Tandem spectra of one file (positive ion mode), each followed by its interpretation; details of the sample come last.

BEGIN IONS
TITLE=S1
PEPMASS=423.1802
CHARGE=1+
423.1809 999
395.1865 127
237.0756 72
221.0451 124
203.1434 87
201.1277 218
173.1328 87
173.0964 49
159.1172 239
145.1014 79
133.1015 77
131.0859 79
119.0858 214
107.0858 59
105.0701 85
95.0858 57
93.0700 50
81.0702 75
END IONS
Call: Ion formula probably C25H27O6+. Estimated probability 0.78. RT = 12.7 min.
Peaks: m/z 81.0702 C6H9+; m/z 93.0700 C7H9+; m/z 95.0858 C7H11+; m/z 105.0701 C8H9+; m/z 107.0858 C8H11+; m/z 119.0858 C9H11+; m/z 131.0859 C10H11+; m/z 133.1015 C10H13+; m/z 145.1014 C11H13+; m/z 159.1172 C12H15+; m/z 173.0964 C12H13O+; m/z 173.1328 C13H17+; m/z 201.1277 C14H17O+; m/z 203.1434 C14H19O+; m/z 221.0451 C11H9O5+; m/z 237.0756 C12H13O5+; m/z 395.1865 C24H27O5+ (loss of CO); m/z 423.1809 precursor

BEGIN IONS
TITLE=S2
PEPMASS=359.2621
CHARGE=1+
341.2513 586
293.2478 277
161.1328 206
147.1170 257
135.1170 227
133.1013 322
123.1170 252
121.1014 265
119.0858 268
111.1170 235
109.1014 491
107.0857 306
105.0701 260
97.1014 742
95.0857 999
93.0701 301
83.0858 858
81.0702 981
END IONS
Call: Mass differences fit H2O to 341.2513. By mass alone: 147.1170 C11H15+, 135.1170 C10H15+, 133.1013 C10H13+, 123.1170 C9H15+, 121.1014 C9H13+, 119.0858 C9H11+, 111.1170 C8H15+, 109.1014 C8H13+, 107.0857 C8H11+, 105.0701 C8H9+, 97.1014 C7H13+, 95.0857 C7H11+, 93.0701 C7H9+, 83.0858 C6H11+, 81.0702 C6H9+. Tentative formulas, best first: C20H39O3S+ (100% of fragment height). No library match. RT = 12.8 min

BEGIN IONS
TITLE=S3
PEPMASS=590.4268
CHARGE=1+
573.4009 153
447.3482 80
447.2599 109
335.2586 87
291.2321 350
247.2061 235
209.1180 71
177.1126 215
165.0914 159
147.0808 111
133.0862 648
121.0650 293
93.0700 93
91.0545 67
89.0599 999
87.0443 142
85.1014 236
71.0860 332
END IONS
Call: [M+NH4]+ of C31H56O9; a weak lead is CCCCCCCCCc1ccc(OCCOCCOCCOCCOCCOCCOCCOCCO)cc1 or something close to it. Class: Phenol ethers. Estimated probability 0.52. RT = 12.9 min.
Structure candidates for C31H56O9 [M+NH4]+, most likely first: CCCCCCCCCc1ccc(OCCOCCOCCOCCOCCOCCOCCOCCO)cc1 (30%); CCCCCCC(C)(C)c1ccc(OCCOCCOCCOCCOCCOCCOCCOCCO)cc1 (20%); other (50%)
Peaks: m/z 71.0860 C5H11+; m/z 85.1014 C6H13+; m/z 87.0443 C4H7O2+; m/z 91.0545 C7H7+; m/z 93.0700 C7H9+; m/z 121.0650 C8H9O+; m/z 147.0808 C10H11O+; m/z 165.0914 C10H13O2+; m/z 209.1180 C12H17O3+; m/z 247.2061 C17H27O+; m/z 291.2321 C19H31O2+; m/z 447.2599 C22H39O9+; m/z 447.3482 C28H47O4+; m/z 573.4009 C31H57O9+ (loss of NH3)

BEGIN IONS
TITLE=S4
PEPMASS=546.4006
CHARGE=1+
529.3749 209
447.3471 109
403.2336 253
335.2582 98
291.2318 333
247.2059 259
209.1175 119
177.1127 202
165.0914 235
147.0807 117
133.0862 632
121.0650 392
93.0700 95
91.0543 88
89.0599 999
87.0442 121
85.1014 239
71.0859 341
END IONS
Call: [M+NH4]+ of C29H52O8; a weak lead is CCCCCCCCCc1ccc(OCCOCCOCCOCCOCCOCCOCCO)cc1 or something close to it. Class: Benzene and substituted derivatives. Estimated probability 0.52. RT = 12.9 min.
Structure candidates for C29H52O8 [M+NH4]+, most likely first: CCCCCCCCCc1ccc(OCCOCCOCCOCCOCCOCCOCCO)cc1 (22%); CCCCCCC(C)(C)c1ccc(OCCOCCOCCOCCOCCOCCOCCO)cc1 (18%); other (60%)
Peaks: m/z 71.0859 C5H11+; m/z 85.1014 C6H13+; m/z 87.0442 C4H7O2+; m/z 91.0543 C7H7+; m/z 93.0700 C7H9+; m/z 121.0650 C8H9O+; m/z 147.0807 C10H11O+; m/z 165.0914 C10H13O2+; m/z 209.1175 C12H17O3+; m/z 247.2059 C17H27O+; m/z 291.2318 C19H31O2+; m/z 403.2336 C20H35O8+; m/z 447.3471 C28H47O4+ (loss of CH9NO4); m/z 529.3749 C29H53O8+ (loss of NH3)

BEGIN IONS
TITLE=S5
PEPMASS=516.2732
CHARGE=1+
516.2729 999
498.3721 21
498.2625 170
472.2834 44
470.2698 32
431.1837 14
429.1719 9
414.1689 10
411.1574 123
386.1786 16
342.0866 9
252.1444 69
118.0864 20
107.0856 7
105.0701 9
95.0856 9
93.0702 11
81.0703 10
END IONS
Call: Mass differences fit H2O to 498.2625, CO2 to 472.2834, CH2O2 to 470.2698. By mass alone: 118.0864 C5H12NO2+, 105.0701 C8H9+, 95.0856 C7H11+, 93.0702 C7H9+, 81.0703 C6H9+. Tentative formulas, best first: C24H42N3O7S+ (82% of fragment height). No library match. RT = 12.9 min

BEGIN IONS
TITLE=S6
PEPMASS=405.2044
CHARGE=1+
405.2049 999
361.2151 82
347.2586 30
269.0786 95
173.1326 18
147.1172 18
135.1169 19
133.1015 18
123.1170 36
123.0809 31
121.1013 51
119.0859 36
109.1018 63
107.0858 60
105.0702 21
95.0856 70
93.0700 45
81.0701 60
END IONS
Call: Ion formula probably C24H30NaO4+. Another ion of the same compound would help confirm this. Estimated probability 0.79. RT = 12.9 min.
Peaks: m/z 81.0701 C6H9+; m/z 93.0700 C7H9+; m/z 95.0856 C7H11+; m/z 105.0702 C8H9+; m/z 107.0858 C8H11+; m/z 109.1018 C8H13+; m/z 119.0859 C9H11+; m/z 121.1013 C9H13+; m/z 123.0809 C8H11O+; m/z 123.1170 C9H15+; m/z 133.1015 C10H13+; m/z 135.1169 C10H15+; m/z 147.1172 C11H15+; m/z 173.1326 C13H17+; m/z 269.0786 C14H14NaO4+; m/z 361.2151 C23H30NaO2+ (loss of CO2); m/z 405.2049 precursor

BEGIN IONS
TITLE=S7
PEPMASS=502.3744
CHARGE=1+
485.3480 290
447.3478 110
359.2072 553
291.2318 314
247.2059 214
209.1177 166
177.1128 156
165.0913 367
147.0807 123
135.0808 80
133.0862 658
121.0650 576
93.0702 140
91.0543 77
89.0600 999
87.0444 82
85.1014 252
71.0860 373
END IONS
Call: [M+NH4]+ of C27H48O7; a weak lead is CCCCCCCCCc1ccc(OCCOCCOCCOCCOCCOCCO)cc1 or something close to it. Estimated probability 0.51. RT = 12.9 min.
Structure candidates for C27H48O7 [M+NH4]+, most likely first: CCCCCCCCCc1ccc(OCCOCCOCCOCCOCCOCCO)cc1 (19%); CCCCCCC(C)(C)c1ccc(OCCOCCOCCOCCOCCOCCO)cc1 (6%); CCCCCCCCCc1ccccc1OCCOCCOCCOCCOCCOCCO (3%); other (72%)
Peaks: m/z 71.0860 C5H11+; m/z 85.1014 C6H13+; m/z 87.0444 C4H7O2+; m/z 91.0543 C7H7+; m/z 93.0702 C7H9+; m/z 121.0650 C8H9O+; m/z 135.0808 C9H11O+; m/z 147.0807 C10H11O+; m/z 165.0913 C10H13O2+; m/z 209.1177 C12H17O3+; m/z 247.2059 C17H27O+; m/z 359.2072 C18H31O7+; m/z 485.3480 C27H49O7+ (loss of NH3)

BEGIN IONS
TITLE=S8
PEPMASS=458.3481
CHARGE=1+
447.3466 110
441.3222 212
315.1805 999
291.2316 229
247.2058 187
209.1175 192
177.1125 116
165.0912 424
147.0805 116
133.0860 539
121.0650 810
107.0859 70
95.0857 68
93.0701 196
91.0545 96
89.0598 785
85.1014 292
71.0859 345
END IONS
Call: [M+NH4]+ of C25H44O6; a weak lead is CCCCCCCCCc1ccc(OCCOCCOCCOCCOCCO)cc1 or something close to it. Estimated probability 0.51. RT = 13.0 min.
Structure candidates for C25H44O6 [M+NH4]+, most likely first: CCCCCCC(C)(C)c1ccc(OCCOCCOCCOCCOCCO)cc1 (28%); CCCCCCCCCc1ccc(OCCOCCOCCOCCOCCO)cc1 (14%); other (58%)
Peaks: m/z 71.0859 C5H11+; m/z 85.1014 C6H13+; m/z 91.0545 C7H7+; m/z 93.0701 C7H9+; m/z 95.0857 C7H11+; m/z 107.0859 C8H11+; m/z 121.0650 C8H9O+; m/z 147.0805 C10H11O+; m/z 165.0912 C10H13O2+; m/z 209.1175 C12H17O3+; m/z 247.2058 C17H27O+; m/z 315.1805 C16H27O6+; m/z 441.3222 C25H45O6+ (loss of NH3)

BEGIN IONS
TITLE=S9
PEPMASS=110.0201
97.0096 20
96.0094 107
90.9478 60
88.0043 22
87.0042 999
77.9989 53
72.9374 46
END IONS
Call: Likely magnesium adduct ion: MgC2H4N3O+. Estimated probability 0.92. RT = 13.0 min

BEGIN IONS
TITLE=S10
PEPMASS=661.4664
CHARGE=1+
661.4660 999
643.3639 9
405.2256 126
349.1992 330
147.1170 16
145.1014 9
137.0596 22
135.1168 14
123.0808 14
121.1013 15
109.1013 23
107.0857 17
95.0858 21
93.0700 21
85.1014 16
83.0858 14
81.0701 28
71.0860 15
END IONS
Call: [M+Na]+ of C37H66O8; a weak lead is CCCCCC(O)C=CC1C(O)CC(O)C1CC=CCC(=O)OC(CO)COC(=O)CCCCCCCCCCCCC(C)C or something close to it. Class: Fatty Acyls. Estimated probability 0.51. RT = 13.0 min.
Structure candidates for C37H66O8 [M+Na]+, most likely first: CCCCCC(O)C=CC1C(O)CC(O)C1CC=CCC(=O)OCC(O)COC(=O)CCCCCCCCCCCCC(C)C (16%); CCCCCCCCCCCCCCCC(=O)OCC(O)COC(=O)CC=CCC1C(O)CC(O)C1C=CC(O)CCCCC (9%); CCCCCC(O)C=CC1C(O)CC(O)C1CC=CCC(=O)OC(CO)COC(=O)CCCCCCCCCCCCC(C)C (3%); CCCCCCCCCCCCCCCC(=O)OCC(CO)OC(=O)CC=CCC1C(O)CC(O)C1C=CC(O)CCCCC (3%); other (69%)
Peaks: m/z 71.0860 C5H11+; m/z 81.0701 C6H9+; m/z 83.0858 C6H11+; m/z 85.1014 C6H13+; m/z 93.0700 C7H9+; m/z 95.0858 C7H11+; m/z 107.0857 C8H11+; m/z 109.1013 C8H13+; m/z 121.1013 C9H13+; m/z 123.0808 C8H11O+; m/z 135.1168 C10H15+; m/z 137.0596 C8H9O2+; m/z 147.1170 C11H15+; m/z 349.1992 C18H30NaO5+; m/z 405.2256 C21H34NaO6+; m/z 661.4660 precursor

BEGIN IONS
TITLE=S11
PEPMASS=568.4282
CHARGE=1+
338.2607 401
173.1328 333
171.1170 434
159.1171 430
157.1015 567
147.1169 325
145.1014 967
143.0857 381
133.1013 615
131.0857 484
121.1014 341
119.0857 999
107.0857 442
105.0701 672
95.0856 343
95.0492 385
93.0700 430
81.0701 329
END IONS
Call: By mass alone: 173.1328 C13H17+, 171.1170 C13H15+, 159.1171 C12H15+, 157.1015 C12H13+, 147.1169 C11H15+, 145.1014 C11H13+, 143.0857 C11H11+, 133.1013 C10H13+, 131.0857 C10H11+, 121.1014 C9H13+, 119.0857 C9H11+, 107.0857 C8H11+, 105.0701 C8H9+, 95.0856 C7H11+, 93.0700 C7H9+, 81.0701 C6H9+. Tentative formulas, best first: C36H59NO2P+ (100% of fragment height). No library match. RT = 13.1 min

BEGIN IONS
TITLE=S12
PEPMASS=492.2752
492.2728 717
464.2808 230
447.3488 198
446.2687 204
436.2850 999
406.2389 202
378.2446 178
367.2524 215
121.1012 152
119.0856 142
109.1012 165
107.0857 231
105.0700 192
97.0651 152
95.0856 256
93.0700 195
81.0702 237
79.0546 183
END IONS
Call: Ion formula probably C30H38NO5+. Estimated probability 0.54. RT = 13.1 min.
Peaks: m/z 79.0546 C6H7+; m/z 81.0702 C6H9+; m/z 93.0700 C7H9+; m/z 95.0856 C7H11+; m/z 97.0651 C6H9O+; m/z 105.0700 C8H9+; m/z 107.0857 C8H11+; m/z 109.1012 C8H13+; m/z 119.0856 C9H11+; m/z 121.1012 C9H13+; m/z 367.2524 C24H33NO2+•; m/z 378.2446 C25H32NO2+; m/z 406.2389 C26H32NO3+ (loss of C4H6O2); m/z 436.2850 C28H38NO3+ (loss of C2O2); m/z 446.2687 C29H36NO3+ (loss of CH2O2); m/z 464.2808 C29H38NO4+ (loss of CO); m/z 492.2728 precursor

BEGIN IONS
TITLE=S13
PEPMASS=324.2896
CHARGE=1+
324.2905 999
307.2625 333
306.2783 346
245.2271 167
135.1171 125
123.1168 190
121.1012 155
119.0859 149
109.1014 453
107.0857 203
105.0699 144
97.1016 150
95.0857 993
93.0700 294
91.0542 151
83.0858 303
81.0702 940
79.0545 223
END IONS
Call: C20H38NO2+; most likely C20H37NO2 as [M+H]+. No structure assigned. Estimated probability 0.97. RT = 13.2 min.
Peaks: m/z 79.0545 C6H7+; m/z 81.0702 C6H9+; m/z 83.0858 C6H11+; m/z 91.0542 C7H7+; m/z 93.0700 C7H9+; m/z 95.0857 C7H11+; m/z 97.1016 C7H13+; m/z 105.0699 C8H9+; m/z 107.0857 C8H11+; m/z 109.1014 C8H13+; m/z 119.0859 C9H11+; m/z 121.1012 C9H13+; m/z 123.1168 C9H15+; m/z 135.1171 C10H15+; m/z 245.2271 C18H29+ (loss of C2H9NO2); m/z 306.2783 C20H36NO+ (loss of H2O); m/z 307.2625 C20H35O2+ (loss of NH3); m/z 324.2905 precursor

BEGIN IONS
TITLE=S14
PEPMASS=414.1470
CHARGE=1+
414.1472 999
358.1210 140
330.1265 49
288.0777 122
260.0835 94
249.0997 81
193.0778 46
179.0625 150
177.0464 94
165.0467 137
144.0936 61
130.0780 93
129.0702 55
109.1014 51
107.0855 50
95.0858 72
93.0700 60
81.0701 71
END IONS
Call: Ion formula probably C23H25ClNO4+. Estimated probability 0.64. RT = 13.2 min.
Peaks: m/z 81.0701 C6H9+; m/z 93.0700 C7H9+; m/z 95.0858 C7H11+; m/z 107.0855 C8H11+; m/z 109.1014 C8H13+; m/z 129.0702 C10H9+; m/z 130.0780 C10H10+•; m/z 144.0936 C11H12+•; m/z 165.0467 C10H10Cl+; m/z 177.0464 C11H10Cl+; m/z 179.0625 C11H12Cl+; m/z 193.0778 C12H14Cl+; m/z 249.0997 C13H15NO4+•; m/z 260.0835 C15H15ClNO+; m/z 288.0777 C16H15ClNO2+; m/z 330.1265 C19H21ClNO2+ (loss of C4H4O2); m/z 358.1210 C20H21ClNO3+ (loss of C3H4O); m/z 414.1472 precursor

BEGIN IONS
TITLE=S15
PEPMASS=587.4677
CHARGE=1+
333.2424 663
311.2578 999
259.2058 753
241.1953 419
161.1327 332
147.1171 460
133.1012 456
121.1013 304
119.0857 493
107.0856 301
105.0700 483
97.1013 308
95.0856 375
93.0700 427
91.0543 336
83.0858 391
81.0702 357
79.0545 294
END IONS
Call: C37H63O5+; most likely C37H62O5 as [M+H]+. No structure assigned. Estimated probability 0.85. RT = 13.3 min.
Peaks: m/z 79.0545 C6H7+; m/z 81.0702 C6H9+; m/z 83.0858 C6H11+; m/z 91.0543 C7H7+; m/z 93.0700 C7H9+; m/z 95.0856 C7H11+; m/z 97.1013 C7H13+; m/z 105.0700 C8H9+; m/z 107.0856 C8H11+; m/z 119.0857 C9H11+; m/z 121.1013 C9H13+; m/z 133.1012 C10H13+; m/z 147.1171 C11H15+; m/z 161.1327 C12H17+; m/z 241.1953 C18H25+; m/z 259.2058 C18H27O+; m/z 311.2578 C19H35O3+; m/z 333.2424 C21H33O3+

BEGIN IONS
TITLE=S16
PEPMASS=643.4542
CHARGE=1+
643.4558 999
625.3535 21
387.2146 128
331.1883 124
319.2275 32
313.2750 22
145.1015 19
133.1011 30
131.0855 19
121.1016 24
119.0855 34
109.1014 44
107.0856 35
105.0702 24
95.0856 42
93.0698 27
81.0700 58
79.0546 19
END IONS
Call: Ion formula probably C37H64NaO7+. Estimated probability 0.71. RT = 13.3 min.
Peaks: m/z 79.0546 C6H7+; m/z 81.0700 C6H9+; m/z 93.0698 C7H9+; m/z 95.0856 C7H11+; m/z 105.0702 C8H9+; m/z 107.0856 C8H11+; m/z 109.1014 C8H13+; m/z 119.0855 C9H11+; m/z 121.1016 C9H13+; m/z 131.0855 C10H11+; m/z 133.1011 C10H13+; m/z 145.1015 C11H13+; m/z 313.2750 C19H37O3+; m/z 319.2275 C20H31O3+; m/z 331.1883 C18H28NaO4+; m/z 387.2146 C21H32NaO5+; m/z 643.4558 precursor

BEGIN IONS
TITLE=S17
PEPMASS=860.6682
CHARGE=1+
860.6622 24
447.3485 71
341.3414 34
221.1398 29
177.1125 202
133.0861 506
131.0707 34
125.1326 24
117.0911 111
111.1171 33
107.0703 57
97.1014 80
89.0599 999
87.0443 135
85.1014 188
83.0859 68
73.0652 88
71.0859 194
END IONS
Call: [M+NH4]+ of C44H90O14; a weak lead is CCCCCCCCCCCCCCCCCCOCCOCCOCCOCCOCCOCCOCCOCCOCCOCCOCCOCCOCCO or something close to it. Class: Organooxygen compounds. Estimated probability 0.59. RT = 13.4 min.
Structure candidates for C44H90O14 [M+NH4]+, most likely first: CCCCCCCCCCCCCCCCCCOCCOCCOCCOCCOCCOCCOCCOCCOCCOCCOCCOCCOCCO (59%); other (41%)
Peaks: m/z 71.0859 C5H11+; m/z 73.0652 C4H9O+; m/z 83.0859 C6H11+; m/z 85.1014 C6H13+; m/z 87.0443 C4H7O2+; m/z 89.0599 C4H9O2+; m/z 97.1014 C7H13+; m/z 107.0703 C4H11O3+; m/z 117.0911 C6H13O2+; m/z 133.0861 C6H13O3+; m/z 177.1125 C8H17O4+; m/z 447.3485 C28H47O4+; m/z 860.6622 precursor

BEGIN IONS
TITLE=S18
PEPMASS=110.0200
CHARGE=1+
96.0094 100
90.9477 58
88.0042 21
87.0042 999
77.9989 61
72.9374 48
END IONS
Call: Likely magnesium adduct ion: MgC2H4N3O+. Estimated probability 0.92. RT = 13.6 min

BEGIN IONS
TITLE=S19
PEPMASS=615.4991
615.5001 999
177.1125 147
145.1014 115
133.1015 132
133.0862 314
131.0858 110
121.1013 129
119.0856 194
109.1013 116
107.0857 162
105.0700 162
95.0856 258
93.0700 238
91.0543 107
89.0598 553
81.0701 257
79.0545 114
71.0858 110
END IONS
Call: C39H67O5+; most likely C39H66O5 as [M+H]+. No structure assigned. Class: Glycerolipids. This scan alone may not settle the call. Estimated probability 0.86. RT = 13.6 min.
Peaks: m/z 71.0858 C5H11+; m/z 79.0545 C6H7+; m/z 81.0701 C6H9+; m/z 91.0543 C7H7+; m/z 93.0700 C7H9+; m/z 95.0856 C7H11+; m/z 105.0700 C8H9+; m/z 107.0857 C8H11+; m/z 109.1013 C8H13+; m/z 119.0856 C9H11+; m/z 121.1013 C9H13+; m/z 131.0858 C10H11+; m/z 133.1015 C10H13+; m/z 145.1014 C11H13+; m/z 615.5001 precursor

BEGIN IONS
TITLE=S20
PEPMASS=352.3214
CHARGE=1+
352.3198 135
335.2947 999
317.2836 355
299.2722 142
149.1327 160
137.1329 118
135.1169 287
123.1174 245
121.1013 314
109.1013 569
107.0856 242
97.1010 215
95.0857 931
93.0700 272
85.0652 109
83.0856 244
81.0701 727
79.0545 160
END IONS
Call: Tentatively the lipid FA 22:3 (C22H38O2, [M+NH4]+). Estimated probability 0.54. RT = 13.7 min.
Peaks: m/z 79.0545 C6H7+; m/z 81.0701 C6H9+; m/z 83.0856 C6H11+; m/z 85.0652 C5H9O+; m/z 93.0700 C7H9+; m/z 95.0857 C7H11+; m/z 97.1010 C7H13+; m/z 107.0856 C8H11+; m/z 109.1013 C8H13+; m/z 121.1013 C9H13+; m/z 123.1174 C9H15+; m/z 135.1169 C10H15+; m/z 137.1329 C10H17+; m/z 149.1327 C11H17+; m/z 299.2722 C22H35+ (loss of 2 H2O + NH3); m/z 317.2836 C22H37O+ (loss of H2O + NH3); m/z 335.2947 C22H39O2+ (loss of NH3); m/z 352.3198 precursor

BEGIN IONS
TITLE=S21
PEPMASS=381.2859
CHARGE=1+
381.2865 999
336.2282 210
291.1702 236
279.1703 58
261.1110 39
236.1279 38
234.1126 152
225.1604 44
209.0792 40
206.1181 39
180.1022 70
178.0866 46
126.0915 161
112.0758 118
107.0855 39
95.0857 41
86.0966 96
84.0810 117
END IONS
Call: Ion formula probably C20H37N4O3+. This scan alone may not settle the call. Estimated probability 0.71. RT = 13.7 min.
Structure candidates for C20H36N4O3 [M+H]+, most likely first: CCCCN1C(=O)C(CC(=O)NCCCN(C)C)CC(C(=O)N(C)C)=C1C (25%); other (75%)
Peaks: m/z 84.0810 C5H10N+; m/z 86.0966 C5H12N+; m/z 95.0857 C7H11+; m/z 107.0855 C8H11+; m/z 112.0758 C6H10NO+; m/z 126.0915 C7H12NO+; m/z 178.0866 C10H12NO2+; m/z 180.1022 C10H14NO2+; m/z 206.1181 C12H16NO2+; m/z 209.0792 C9H11N3O3+•; m/z 225.1604 C12H21N2O2+; m/z 236.1279 C13H18NO3+; m/z 279.1703 C15H23N2O3+; m/z 336.2282 C18H30N3O3+ (loss of C2H7N); m/z 381.2865 precursor

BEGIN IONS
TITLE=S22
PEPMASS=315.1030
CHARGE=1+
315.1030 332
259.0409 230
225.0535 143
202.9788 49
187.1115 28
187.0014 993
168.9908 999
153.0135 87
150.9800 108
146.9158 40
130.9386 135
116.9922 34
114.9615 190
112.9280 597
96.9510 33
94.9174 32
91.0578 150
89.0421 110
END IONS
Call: Likely Tribufos, CCCCSP(=O)(SCCCC)SCCCC (C12H27OPS3, [M+H]+). Estimated probability 0.72. RT = 13.7 min.
Structure candidates for C12H27OPS3 [M+H]+, most likely first: Tribufos, CCCCSP(=O)(SCCCC)SCCCC (72%); other (28%)
Peaks: m/z 112.9280 H2OPS2+; m/z 168.9908 C4H10OPS2+; m/z 202.9788 C4H12OPS3+; m/z 225.0535 C8H18OPS2+ (loss of C4H10S); m/z 259.0409 C8H20OPS3+ (loss of C4H8); m/z 315.1030 precursor

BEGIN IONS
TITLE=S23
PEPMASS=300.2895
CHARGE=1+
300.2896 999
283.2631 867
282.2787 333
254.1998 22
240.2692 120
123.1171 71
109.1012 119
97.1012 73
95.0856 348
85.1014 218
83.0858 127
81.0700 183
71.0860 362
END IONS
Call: Likely Palmitoylethanolamide, CCCCCCCCCCCCCCCC(=O)NCCO or a close isomer (C18H37NO2, [M+H]+). Class: Organonitrogen compounds. Estimated probability 0.75. RT = 13.8 min.
Structure candidates for C18H37NO2 [M+H]+, most likely first: Palmitoylethanolamide, CCCCCCCCCCCCCCCC(=O)NCCO (75%); 2-aminoethyl hexadecanoate, CCCCCCCCCCCCCCCC(=O)OCCN (4%); other (21%)
Peaks: m/z 71.0860 C5H11+; m/z 81.0700 C6H9+; m/z 83.0858 C6H11+; m/z 85.1014 C6H13+; m/z 95.0856 C7H11+; m/z 97.1012 C7H13+; m/z 109.1012 C8H13+; m/z 123.1171 C9H15+; m/z 240.2692 C16H34N+ (loss of C2H4O2); m/z 282.2787 C18H36NO+ (loss of H2O); m/z 283.2631 C18H35O2+ (loss of NH3); m/z 300.2896 precursor

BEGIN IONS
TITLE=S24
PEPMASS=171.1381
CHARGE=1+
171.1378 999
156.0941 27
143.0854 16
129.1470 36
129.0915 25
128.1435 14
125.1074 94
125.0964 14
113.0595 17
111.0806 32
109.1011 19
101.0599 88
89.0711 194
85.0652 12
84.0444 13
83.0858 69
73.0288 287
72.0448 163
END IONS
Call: Tentatively the lipid FA 10:1 (C10H18O2, [M+H]+). RT = 13.8 min

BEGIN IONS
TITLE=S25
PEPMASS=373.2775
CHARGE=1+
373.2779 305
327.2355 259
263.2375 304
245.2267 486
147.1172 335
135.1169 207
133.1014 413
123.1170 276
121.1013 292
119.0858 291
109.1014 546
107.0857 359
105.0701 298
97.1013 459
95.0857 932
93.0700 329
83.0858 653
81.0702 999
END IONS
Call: Mass differences fit C2H6O to 327.2355. By mass alone: 147.1172 C11H15+, 135.1169 C10H15+, 133.1014 C10H13+, 123.1170 C9H15+, 121.1013 C9H13+, 119.0858 C9H11+, 109.1014 C8H13+, 107.0857 C8H11+, 105.0701 C8H9+, 97.1013 C7H13+, 95.0857 C7H11+, 93.0700 C7H9+, 83.0858 C6H11+, 81.0702 C6H9+. Tentative formulas, best first: C21H41O3S+ (100% of fragment height). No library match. RT = 13.8 min

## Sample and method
Source: Solanum lycopersicum
Mass spectrometer: Q Exactive
Extract: moist swab (50% ethanol)
Material: Surface
Method: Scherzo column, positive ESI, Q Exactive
Title: Tomato Endophyte Positive Mode
